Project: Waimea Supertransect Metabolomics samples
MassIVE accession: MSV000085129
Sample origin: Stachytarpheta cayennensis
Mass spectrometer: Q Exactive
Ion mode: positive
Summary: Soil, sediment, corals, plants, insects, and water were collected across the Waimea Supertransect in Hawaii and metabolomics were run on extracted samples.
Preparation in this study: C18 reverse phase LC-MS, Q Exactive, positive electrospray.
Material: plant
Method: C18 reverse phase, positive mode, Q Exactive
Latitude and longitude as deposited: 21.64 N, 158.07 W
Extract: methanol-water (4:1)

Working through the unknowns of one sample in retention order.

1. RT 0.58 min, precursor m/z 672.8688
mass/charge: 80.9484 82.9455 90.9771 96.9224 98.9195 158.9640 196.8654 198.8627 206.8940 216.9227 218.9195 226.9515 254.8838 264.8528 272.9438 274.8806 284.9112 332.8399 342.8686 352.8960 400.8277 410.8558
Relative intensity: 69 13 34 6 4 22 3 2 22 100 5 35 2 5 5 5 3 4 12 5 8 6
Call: Likely inorganic or metal-containing ion.

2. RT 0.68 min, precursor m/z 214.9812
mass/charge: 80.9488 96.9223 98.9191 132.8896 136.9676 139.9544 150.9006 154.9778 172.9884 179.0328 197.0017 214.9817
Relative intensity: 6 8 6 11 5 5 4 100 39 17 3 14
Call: Likely inorganic or metal-containing ion.

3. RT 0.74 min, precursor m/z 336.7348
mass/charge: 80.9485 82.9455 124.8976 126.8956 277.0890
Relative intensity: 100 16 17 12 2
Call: Likely inorganic or metal-containing ion.
